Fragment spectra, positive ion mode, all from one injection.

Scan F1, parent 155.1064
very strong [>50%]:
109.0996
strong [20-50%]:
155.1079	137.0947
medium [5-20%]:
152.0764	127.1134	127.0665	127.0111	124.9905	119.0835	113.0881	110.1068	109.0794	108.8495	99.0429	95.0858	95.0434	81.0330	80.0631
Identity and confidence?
Precursor loses H2O to 137.0947, CH2O2 to 109.0996. Tentative composition C9H15O2+. This spectrum alone may not be enough to confirm it. Retention time: 4.3 min.

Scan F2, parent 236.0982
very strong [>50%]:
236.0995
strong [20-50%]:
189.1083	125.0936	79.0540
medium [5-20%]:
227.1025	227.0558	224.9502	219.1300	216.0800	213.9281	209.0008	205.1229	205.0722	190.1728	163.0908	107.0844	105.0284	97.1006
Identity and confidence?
No formula scored well. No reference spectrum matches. Retention time: 4.3 min.

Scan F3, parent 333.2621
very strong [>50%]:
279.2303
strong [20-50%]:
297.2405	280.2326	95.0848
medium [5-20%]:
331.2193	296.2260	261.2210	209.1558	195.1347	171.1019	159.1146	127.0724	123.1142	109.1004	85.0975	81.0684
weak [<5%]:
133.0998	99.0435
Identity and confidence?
Precursor loses 2 H2O to 297.2405, 3 H2O to 279.2303. Peaks explained: 297.2405 C18H33O3+, 279.2303 C18H31O2+, 261.2210 C18H29O+, 95.0848 C7H11+. Ion C18H37O5+, likely [M+H]+ of C18H36O5; structure open. Retention time: 4.4 min.

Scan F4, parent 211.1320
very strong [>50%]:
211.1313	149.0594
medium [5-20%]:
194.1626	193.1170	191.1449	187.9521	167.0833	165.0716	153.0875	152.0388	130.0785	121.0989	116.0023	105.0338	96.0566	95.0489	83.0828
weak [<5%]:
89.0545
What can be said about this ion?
Main product ions: 149.0594 C9H9O2+, 105.0338 C7H5O+, 95.0489 C6H7O+. Tentative composition C12H19O3+. Retention time: 4.4 min.

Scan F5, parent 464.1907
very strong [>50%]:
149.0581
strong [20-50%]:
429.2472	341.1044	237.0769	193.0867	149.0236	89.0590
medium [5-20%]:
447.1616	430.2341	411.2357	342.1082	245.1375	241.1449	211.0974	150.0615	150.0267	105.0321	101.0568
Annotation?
Fragments with one fitting formula: 89.0590 C4H9O2+. Often a marker: 89.0590 (polyethylene glycol unit); isomers are possible. No formula scored well. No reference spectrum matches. Retention time: 4.6 min.

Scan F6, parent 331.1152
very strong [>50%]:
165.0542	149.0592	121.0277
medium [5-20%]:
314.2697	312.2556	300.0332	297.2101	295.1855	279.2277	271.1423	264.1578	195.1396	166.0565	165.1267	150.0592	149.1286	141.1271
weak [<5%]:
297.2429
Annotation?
Tentative composition C16H20NaO6+. Retention time: 4.6 min.

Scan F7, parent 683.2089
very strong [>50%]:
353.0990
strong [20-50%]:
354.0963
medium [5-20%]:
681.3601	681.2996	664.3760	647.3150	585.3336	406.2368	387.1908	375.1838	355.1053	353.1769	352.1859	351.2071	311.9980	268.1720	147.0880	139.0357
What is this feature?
Tentative composition C36H36NaO12+. This ion alone may not settle the call. Retention time: 4.6 min.

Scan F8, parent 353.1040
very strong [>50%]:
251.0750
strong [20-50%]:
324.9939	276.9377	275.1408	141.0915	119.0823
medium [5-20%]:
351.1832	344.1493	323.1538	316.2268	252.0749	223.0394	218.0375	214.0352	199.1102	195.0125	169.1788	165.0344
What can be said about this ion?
Fragments with one fitting formula: 141.0915 C8H13O2+. No formula scored well. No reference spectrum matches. Retention time: 4.7 min.

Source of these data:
Organism or sample type: Homo sapiens
Acquired on: maXis
Study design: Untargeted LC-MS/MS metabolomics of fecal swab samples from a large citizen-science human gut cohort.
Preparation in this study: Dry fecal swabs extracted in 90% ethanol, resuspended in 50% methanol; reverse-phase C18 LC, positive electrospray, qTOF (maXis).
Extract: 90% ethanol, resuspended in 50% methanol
Material: feces
Dataset: AmericanGut3K dataset
Keywords: Fecal
